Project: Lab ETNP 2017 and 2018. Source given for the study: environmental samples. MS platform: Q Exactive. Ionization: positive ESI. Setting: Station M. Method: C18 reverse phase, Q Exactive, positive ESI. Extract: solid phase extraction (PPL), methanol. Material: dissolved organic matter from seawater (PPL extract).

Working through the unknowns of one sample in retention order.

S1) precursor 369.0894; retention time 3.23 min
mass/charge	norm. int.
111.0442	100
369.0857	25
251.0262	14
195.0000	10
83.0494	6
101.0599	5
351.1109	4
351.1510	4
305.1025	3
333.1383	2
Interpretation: Tentative formulas, best first: C20H18O5P+ 0.65; C21H18ClO4+ 0.09. The first would be C20H17O5P as [M+H]+. Assuming C20H18O5P+: main product ions: 111.0442 C6H7O2+, 101.0599 C5H9O2+, 83.0494 C5H7O+.

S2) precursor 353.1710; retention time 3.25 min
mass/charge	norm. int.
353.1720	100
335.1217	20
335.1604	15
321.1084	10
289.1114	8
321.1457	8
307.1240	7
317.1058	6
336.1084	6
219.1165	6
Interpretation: Tentative composition C17H25N2O6+. A better scan would help confirm this.

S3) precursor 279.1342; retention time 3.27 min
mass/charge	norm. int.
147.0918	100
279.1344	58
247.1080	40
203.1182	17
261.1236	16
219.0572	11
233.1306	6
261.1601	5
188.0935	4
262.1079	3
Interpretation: Tentatively alpha-ribazole, Cc1cc2ncn(C3OC(CO)C(O)C3O)c2cc1C (C14H18N2O4, [M+H]+).
Candidates for C14H18N2O4 [M+H]+, with the chance of each: 0.69 alpha-ribazole, Cc1cc2ncn(C3OC(CO)C(O)C3O)c2cc1C; 0.31 something else
Assigned peaks: m/z 279.1344 precursor; m/z 261.1236 C14H17N2O3+; m/z 247.1080 C13H15N2O3+; m/z 203.1182 C12H15N2O+; m/z 147.0918 C9H11N2+

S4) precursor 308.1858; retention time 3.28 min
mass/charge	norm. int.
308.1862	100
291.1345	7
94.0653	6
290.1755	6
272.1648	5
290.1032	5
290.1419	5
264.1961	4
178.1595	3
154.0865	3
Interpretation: Ion formula C17H26NO4+; adduct and structure open.
Assigned peaks: m/z 308.1862 precursor; m/z 290.1755 C17H24NO3+; m/z 272.1648 C17H22NO2+; m/z 264.1961 C16H26NO2+; m/z 178.1595 C12H20N+; m/z 154.0865 C8H12NO2+; m/z 94.0653 C6H8N+

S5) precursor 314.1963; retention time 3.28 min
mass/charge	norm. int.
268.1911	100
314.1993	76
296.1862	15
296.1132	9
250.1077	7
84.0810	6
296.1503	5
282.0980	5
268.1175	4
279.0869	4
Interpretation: Losses from the precursor: H2O to 296.1862, CH2O2 to 268.1911. Tentative formulas, best first: C16H28NO5+ 0.92. The first would be C16H27NO5 as [M+H]+. Assuming C16H28NO5+: peaks explained: 296.1862 C16H26NO4+, 268.1911 C15H26NO3+, 84.0810 C5H10N+.

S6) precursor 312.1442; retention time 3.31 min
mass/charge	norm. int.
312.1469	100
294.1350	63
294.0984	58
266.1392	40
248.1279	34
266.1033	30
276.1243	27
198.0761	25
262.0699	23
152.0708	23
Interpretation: [M+H]+ of C15H21NO6; a weak lead is Domoic acid, CC(=CC=CC(C)C(=O)O)C1CNC(C(=O)O)C1CC(=O)O or something close to it. A better scan would help confirm this.
Candidates for C15H21NO6 [M+H]+, with the chance of each: 0.42 Domoic acid, CC(=CC=CC(C)C(=O)O)C1CNC(C(=O)O)C1CC(=O)O; 0.58 something else
Assigned peaks: m/z 312.1469 precursor; m/z 294.1350 C15H20NO5+; m/z 276.1243 C15H18NO4+; m/z 266.1392 C14H20NO4+; m/z 266.1033 C13H16NO5+; m/z 248.1279 C14H18NO3+; m/z 198.0761 C9H12NO4+; m/z 152.0708 C8H10NO2+

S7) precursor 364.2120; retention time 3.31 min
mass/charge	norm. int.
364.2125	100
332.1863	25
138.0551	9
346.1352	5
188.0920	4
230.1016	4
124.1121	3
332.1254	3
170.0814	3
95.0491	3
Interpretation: C20H30NO5+; most likely C20H29NO5 as [M+H]+. No structure assigned.
Assigned peaks: m/z 364.2125 precursor; m/z 332.1863 C19H26NO4+; m/z 230.1016 C10H16NO5+; m/z 188.0920 C8H14NO4+; m/z 170.0814 C8H12NO3+; m/z 138.0551 C7H8NO2+; m/z 124.1121 C8H14N+; m/z 95.0491 C6H7O+

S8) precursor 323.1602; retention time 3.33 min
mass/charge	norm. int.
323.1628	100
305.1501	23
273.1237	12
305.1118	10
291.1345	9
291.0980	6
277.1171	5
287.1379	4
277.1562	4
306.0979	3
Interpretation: Losses from the precursor: H2O to 305.1501, CH4O to 291.1345.

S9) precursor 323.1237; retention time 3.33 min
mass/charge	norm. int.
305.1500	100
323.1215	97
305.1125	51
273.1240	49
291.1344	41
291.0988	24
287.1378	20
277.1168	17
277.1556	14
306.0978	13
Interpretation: Tentative composition C15H19N2O6+.

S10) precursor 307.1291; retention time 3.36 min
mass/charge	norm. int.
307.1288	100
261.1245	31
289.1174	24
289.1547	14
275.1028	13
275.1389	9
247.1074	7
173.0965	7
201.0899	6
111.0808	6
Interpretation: Tentative composition C15H19N2O5+. Possibly formed in the source.
Assigned peaks: m/z 307.1288 precursor; m/z 275.1028 C14H15N2O4+; m/z 261.1245 C14H17N2O3+; m/z 247.1074 C13H15N2O3+; m/z 173.0965 C12H13O+; m/z 111.0808 C7H11O+

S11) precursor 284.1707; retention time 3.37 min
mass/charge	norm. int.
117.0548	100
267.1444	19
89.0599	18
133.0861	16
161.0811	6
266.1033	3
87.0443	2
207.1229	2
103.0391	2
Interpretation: Tentatively COC(=O)COCCOCCOCCOCCO (C11H22O7, [M+NH4]+).
Candidates for C11H22O7 [M+NH4]+, with the chance of each: 0.69 COC(=O)COCCOCCOCCOCCO; 0.31 something else
Assigned peaks: m/z 267.1444 C11H23O7+; m/z 133.0861 C6H13O3+; m/z 117.0548 C5H9O3+; m/z 89.0599 C4H9O2+

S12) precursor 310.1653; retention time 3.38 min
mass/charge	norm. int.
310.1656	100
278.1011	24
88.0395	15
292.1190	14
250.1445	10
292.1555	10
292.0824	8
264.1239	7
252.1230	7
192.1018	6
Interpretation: Ion formula C16H24NO5+; adduct and structure open.
Assigned peaks: m/z 310.1656 precursor; m/z 292.1555 C16H22NO4+; m/z 264.1239 C14H18NO4+; m/z 252.1230 C13H18NO4+; m/z 250.1445 C14H20NO3+; m/z 192.1018 C11H14NO2+; m/z 88.0395 C3H6NO2+

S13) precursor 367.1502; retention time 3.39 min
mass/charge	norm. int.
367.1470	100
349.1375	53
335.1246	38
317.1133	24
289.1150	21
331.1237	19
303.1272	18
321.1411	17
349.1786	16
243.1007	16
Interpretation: Losses from the precursor: CH4O to 335.1246.

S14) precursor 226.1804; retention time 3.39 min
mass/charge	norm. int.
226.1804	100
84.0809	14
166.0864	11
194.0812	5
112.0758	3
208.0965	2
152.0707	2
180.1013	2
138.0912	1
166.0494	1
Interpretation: Tentative composition C13H24NO2+. The call may need more than this one scan.

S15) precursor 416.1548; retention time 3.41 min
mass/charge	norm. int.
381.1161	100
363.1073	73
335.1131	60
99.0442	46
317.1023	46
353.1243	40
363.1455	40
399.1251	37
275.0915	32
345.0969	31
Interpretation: C18H26NO10+; most likely C18H22O10 as [M+NH4]+. No structure assigned.
Assigned peaks: m/z 363.1073 C18H19O8+; m/z 353.1243 C17H21O8+; m/z 345.0969 C18H17O7+; m/z 335.1131 C17H19O7+; m/z 317.1023 C17H17O6+; m/z 275.0915 C15H15O5+; m/z 99.0442 C5H7O2+
